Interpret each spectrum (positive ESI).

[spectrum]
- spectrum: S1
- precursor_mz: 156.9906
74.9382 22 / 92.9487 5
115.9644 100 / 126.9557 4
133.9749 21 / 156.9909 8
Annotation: Reads as inorganic or metal-containing ion. Estimated probability 0.80. RT = 691 s

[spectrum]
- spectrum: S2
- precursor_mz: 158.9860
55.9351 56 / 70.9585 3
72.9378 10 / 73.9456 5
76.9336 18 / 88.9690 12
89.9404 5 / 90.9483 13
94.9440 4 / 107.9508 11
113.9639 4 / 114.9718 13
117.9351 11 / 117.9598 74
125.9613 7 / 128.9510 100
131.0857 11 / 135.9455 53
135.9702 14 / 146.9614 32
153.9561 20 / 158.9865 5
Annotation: Reads as inorganic or metal-containing ion. Estimated probability 0.80. RT = 704 s

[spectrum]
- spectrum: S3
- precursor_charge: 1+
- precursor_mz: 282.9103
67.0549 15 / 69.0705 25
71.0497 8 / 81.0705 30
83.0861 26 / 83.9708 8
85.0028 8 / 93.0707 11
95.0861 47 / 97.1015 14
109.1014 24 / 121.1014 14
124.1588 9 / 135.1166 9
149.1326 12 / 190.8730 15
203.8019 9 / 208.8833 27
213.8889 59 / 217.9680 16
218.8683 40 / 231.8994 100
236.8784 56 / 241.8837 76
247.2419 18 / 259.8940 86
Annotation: Reads as inorganic or metal-containing ion. Estimated probability 0.80. RT = 700 s

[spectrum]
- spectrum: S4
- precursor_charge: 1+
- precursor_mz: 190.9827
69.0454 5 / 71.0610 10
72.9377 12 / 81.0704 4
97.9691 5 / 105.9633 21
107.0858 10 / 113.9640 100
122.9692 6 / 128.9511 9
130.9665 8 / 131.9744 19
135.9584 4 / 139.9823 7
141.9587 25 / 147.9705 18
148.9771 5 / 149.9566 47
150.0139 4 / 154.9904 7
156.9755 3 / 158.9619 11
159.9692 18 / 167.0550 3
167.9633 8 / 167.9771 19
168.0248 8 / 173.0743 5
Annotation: Reads as inorganic or metal-containing ion. Estimated probability 0.80. RT = 698 s

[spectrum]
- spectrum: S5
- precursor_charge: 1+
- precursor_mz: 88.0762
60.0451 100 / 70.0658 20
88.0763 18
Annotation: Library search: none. Formula: undetermined. Neutral losses: H2O to 70.0658, C2H4 to 60.0451. Low-mass fragments fit 70.0658 C4H8N+, 60.0451 C2H6NO+. RT = 695 s

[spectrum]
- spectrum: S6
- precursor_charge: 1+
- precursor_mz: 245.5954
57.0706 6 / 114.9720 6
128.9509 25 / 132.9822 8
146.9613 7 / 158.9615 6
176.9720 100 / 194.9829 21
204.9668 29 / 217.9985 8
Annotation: Reads as inorganic or metal-containing ion. Estimated probability 0.80. RT = 690 s

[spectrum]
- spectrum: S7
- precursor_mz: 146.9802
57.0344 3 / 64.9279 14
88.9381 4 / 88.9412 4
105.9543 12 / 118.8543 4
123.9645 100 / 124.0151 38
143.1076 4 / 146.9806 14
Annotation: Reads as inorganic or metal-containing ion. This scan alone may not settle the call. Estimated probability 0.78. RT = 695 s

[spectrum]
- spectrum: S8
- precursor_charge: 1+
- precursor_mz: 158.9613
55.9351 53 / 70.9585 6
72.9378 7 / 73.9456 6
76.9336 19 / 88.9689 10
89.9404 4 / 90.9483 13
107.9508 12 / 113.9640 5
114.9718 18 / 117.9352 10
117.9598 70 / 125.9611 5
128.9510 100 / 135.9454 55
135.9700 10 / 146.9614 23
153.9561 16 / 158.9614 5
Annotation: Reads as inorganic or metal-containing ion. Estimated probability 0.80. RT = 699 s

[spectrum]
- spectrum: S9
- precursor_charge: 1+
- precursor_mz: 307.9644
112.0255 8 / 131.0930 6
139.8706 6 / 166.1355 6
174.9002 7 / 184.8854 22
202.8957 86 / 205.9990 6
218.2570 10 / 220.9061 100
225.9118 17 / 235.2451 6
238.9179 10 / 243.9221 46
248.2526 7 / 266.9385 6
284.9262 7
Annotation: Reads as inorganic or metal-containing ion. Estimated probability 0.80. RT = 704 s

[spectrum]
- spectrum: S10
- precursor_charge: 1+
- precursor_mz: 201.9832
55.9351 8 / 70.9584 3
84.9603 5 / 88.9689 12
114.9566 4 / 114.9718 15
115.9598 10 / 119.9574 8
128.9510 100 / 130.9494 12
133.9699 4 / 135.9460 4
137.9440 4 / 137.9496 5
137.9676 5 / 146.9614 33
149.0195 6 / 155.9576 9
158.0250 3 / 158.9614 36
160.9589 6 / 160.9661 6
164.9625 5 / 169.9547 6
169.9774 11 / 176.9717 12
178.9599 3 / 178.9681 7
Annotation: Reads as inorganic or metal-containing ion. Estimated probability 0.80. RT = 695 s

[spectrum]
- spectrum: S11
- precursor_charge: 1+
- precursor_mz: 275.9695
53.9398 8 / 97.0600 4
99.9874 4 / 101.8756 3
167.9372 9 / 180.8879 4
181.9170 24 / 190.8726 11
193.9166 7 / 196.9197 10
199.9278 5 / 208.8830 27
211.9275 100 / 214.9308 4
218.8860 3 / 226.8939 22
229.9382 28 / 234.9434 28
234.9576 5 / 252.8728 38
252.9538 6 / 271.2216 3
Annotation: Reads as inorganic or metal-containing ion. Estimated probability 0.80. RT = 691 s

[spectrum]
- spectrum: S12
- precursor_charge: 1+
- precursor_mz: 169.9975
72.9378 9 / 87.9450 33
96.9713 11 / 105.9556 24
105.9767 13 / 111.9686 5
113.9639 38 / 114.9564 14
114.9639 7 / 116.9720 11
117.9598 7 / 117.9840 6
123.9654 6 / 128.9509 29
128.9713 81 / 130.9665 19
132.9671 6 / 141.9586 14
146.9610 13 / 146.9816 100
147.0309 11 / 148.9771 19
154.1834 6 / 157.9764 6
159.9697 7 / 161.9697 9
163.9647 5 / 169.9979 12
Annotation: Reads as inorganic or metal-containing ion. Estimated probability 0.80. RT = 690 s

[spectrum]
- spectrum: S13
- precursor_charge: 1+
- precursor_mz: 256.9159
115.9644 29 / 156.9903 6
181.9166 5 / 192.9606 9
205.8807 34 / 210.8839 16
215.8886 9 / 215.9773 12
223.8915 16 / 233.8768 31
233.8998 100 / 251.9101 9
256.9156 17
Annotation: Reads as inorganic or metal-containing ion. Estimated probability 0.80. RT = 698 s

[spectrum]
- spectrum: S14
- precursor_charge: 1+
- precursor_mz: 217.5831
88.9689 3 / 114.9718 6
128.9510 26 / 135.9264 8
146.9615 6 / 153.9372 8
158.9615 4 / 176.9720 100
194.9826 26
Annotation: Reads as inorganic or metal-containing ion. Estimated probability 0.80. RT = 708 s

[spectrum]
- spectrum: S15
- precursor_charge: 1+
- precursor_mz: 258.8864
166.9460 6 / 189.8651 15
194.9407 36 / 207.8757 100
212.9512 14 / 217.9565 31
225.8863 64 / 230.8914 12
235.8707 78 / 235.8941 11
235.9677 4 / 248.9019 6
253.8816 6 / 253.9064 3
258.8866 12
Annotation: Probably not a sample metabolite as such: iron adduct ion, Fe2C4H5NO5+. Estimated probability 0.76. RT = 690 s

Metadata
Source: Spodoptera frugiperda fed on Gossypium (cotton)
Mass spectrometer: Q Exactive
Preparation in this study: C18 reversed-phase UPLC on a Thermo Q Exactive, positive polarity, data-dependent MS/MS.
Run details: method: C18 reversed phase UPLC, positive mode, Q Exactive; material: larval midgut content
Dataset: Massive Cotton pos gutcontent faeces
